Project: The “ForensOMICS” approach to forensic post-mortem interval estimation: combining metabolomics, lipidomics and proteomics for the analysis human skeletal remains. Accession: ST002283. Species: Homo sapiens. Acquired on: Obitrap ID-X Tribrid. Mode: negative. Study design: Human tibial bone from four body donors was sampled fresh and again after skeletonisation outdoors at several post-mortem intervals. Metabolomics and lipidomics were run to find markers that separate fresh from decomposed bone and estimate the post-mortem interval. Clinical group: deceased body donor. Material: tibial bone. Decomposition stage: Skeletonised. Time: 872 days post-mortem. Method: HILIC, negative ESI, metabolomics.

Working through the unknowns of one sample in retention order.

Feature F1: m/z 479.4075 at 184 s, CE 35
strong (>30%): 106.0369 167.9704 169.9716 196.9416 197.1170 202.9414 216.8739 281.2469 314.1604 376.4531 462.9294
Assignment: Best ion formula, uncertain: C30H55O4-. A better scan would help confirm this. Some main peaks are unassigned, so the spectrum may be mixed.

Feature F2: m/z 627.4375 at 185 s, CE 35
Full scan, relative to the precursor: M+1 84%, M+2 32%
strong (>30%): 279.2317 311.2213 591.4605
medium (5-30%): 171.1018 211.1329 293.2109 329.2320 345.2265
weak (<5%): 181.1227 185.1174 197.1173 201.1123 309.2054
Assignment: Best ion formula, uncertain: C36H64ClO6-. Another ion of the same compound would help confirm this.
Assigned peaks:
171.1018: C9H15O3-
211.1329: C12H19O3-
279.2317: C18H31O2-
293.2109: C18H29O3-
311.2213: C18H31O4-
329.2320: C18H33O5-
345.2265: C18H33O6-
591.4605: C36H63O6- (HCl lost)

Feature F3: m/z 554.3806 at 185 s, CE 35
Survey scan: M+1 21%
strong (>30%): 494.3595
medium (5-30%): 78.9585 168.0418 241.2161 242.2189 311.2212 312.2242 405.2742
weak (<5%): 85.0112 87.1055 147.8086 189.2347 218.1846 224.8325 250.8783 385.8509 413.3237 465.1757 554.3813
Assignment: A weak lead: LPC O-18:0, C26H56NO6P, [M+HCOO]-. A better scan would help confirm this.
Assigned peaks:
78.9585: O3P-
168.0418: C4H11NO4P-
241.2161: C15H29O2-
405.2742: C21H42O5P-
494.3595: C25H53NO6P- (C2H4O2 lost)
554.3813: C27H57NO8P- precursor

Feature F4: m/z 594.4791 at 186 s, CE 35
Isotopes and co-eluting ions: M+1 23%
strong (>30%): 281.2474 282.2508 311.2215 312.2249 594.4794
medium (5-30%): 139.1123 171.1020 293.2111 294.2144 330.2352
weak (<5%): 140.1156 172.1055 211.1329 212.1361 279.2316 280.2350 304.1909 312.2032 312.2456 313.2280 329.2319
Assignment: Ion C36H65O6-, likely [M-H]- of C36H66O6; structure open. What was isolated is the M+1 isotope of that ion.

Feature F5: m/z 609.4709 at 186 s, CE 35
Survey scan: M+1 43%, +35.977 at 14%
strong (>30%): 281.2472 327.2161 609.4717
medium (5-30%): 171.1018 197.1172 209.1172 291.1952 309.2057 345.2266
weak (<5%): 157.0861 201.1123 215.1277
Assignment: Best ion formula, uncertain: C36H65O7-.
Assigned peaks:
171.1018: C9H15O3-
197.1172: C11H17O3-
209.1172: C12H17O3-
281.2472: C18H33O2-
291.1952: C18H27O3-
309.2057: C18H29O4-
327.2161: C18H31O5-
345.2266: C18H33O6-
609.4717: C36H65O7- precursor

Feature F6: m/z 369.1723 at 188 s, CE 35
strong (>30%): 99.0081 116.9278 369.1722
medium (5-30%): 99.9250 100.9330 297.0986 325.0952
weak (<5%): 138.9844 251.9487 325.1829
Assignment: Ion formula C22H25O5-; adduct and structure open. A better scan would help confirm this. The spectrum may be mixed.

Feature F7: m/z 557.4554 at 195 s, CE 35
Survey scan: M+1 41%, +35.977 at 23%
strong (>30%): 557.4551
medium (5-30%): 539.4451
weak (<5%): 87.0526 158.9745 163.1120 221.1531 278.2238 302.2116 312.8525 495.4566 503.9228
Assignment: Best ion formula, uncertain: C36H61O4-.
Assigned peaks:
163.1120: C11H15O-
221.1531: C14H21O2-
495.4566: C35H59O- (CH2O3 lost)
539.4451: C36H59O3- (H2O lost)
557.4551: C36H61O4- precursor

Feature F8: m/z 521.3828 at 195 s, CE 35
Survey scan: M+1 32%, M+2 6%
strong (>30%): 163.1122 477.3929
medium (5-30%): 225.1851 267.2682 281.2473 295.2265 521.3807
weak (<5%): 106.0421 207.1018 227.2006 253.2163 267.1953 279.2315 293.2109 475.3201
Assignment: Best ion formula, uncertain: C31H53O6-.
Assigned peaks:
163.1122: C11H15O-
225.1851: C14H25O2-
227.2006: C14H27O2-
253.2163: C16H29O2-
267.2682: C18H35O-
281.2473: C18H33O2-
295.2265: C18H31O3-
477.3929: C30H53O4- (CO2 lost)
521.3807: C31H53O6- precursor

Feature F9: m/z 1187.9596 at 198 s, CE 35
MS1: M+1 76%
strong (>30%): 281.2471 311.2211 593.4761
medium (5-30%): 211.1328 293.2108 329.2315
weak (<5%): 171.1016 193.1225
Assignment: Ion formula C72H131O12-; adduct and structure open. Another ion of the same compound would help confirm this.
Assigned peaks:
211.1328: C12H19O3-
281.2471: C18H33O2-
293.2108: C18H29O3-
311.2211: C18H31O4-
329.2315: C18H33O5-

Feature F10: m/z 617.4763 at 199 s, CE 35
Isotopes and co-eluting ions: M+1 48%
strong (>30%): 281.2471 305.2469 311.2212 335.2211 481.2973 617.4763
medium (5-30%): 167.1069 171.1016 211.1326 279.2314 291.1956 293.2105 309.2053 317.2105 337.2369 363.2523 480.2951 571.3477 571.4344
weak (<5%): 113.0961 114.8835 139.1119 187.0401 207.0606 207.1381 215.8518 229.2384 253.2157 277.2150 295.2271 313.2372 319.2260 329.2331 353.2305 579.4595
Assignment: Mass differences fit C2H6O to 571.4344. Tentative formulas, best first: C38H65O6- (score 0.47, explains 84%).

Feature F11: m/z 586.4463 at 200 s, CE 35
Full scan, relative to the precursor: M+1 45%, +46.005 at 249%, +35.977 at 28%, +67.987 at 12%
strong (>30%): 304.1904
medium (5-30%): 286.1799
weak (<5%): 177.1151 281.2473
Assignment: Ion C36H60NO5-, likely [M-H]- of C36H61NO5; structure open.
Assigned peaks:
281.2473: C18H33O2-
286.1799: C18H24NO2-
304.1904: C18H26NO3-

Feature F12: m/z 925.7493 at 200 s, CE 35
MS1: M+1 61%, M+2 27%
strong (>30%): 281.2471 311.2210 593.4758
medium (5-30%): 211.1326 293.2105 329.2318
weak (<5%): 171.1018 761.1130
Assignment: Best ion formula, uncertain: C58H101O8-.
Assigned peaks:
171.1018: C9H15O3-
211.1326: C12H19O3-
281.2471: C18H33O2-
293.2105: C18H29O3-
311.2210: C18H31O4-
329.2318: C18H33O5-
593.4758: C36H65O6-

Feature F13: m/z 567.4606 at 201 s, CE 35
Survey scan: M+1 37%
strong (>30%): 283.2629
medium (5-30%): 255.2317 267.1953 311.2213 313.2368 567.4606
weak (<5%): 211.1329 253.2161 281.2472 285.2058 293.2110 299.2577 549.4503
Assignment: Ion C34H63O6-, likely [M-H]- of C34H64O6; structure open.
Assigned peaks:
255.2317: C16H31O2-
267.1953: C16H27O3-
283.2629: C18H35O2-
311.2213: C18H31O4-
313.2368: C18H33O4-
567.4606: C34H63O6- precursor
Chance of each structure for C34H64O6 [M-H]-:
11% Takinolide dimer, CCCCCCCCCCCC1(CO)CCCC(=O)OC(CO)(CCCCCCCCCCC)CCCC(=O)O1
89% something else

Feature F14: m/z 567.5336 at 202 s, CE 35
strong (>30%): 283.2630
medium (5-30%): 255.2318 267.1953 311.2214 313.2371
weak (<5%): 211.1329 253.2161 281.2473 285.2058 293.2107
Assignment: Best ion formula, uncertain: C36H71O4-. The spectrum may be mixed.
Assigned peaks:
255.2318: C16H31O2-
267.1953: C16H27O3-
283.2630: C18H35O2-
313.2371: C18H33O4-

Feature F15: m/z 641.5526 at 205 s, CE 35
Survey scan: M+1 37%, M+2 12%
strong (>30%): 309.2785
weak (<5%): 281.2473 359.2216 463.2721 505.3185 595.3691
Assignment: [M+Na-2H]- of C40H76O4; a weak lead is 7-[(Z)-icos-11-enoyl]oxyicosanoic acid, CCCCCCCCC=CCCCCCCCCCC(=O)OC(CCCCCCCCCCCCC)CCCCCC(=O)O or something close to it. Another ion of the same compound would help confirm this.

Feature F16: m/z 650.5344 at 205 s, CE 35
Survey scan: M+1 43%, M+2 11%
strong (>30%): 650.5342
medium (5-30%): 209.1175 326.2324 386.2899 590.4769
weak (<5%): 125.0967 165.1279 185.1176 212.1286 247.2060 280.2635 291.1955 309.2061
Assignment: Best ion formula, uncertain: C39H72NO6-.
Assigned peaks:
125.0967: C8H13O-
185.1176: C10H17O3-
209.1175: C12H17O3-
212.1286: C11H18NO3-
280.2635: C18H34NO-
291.1955: C18H27O3-
309.2061: C18H29O4-
326.2324: C18H32NO4-
386.2899: C21H40NO5-
590.4769: C36H64NO5- (C3H8O lost)
650.5342: C39H72NO6- precursor
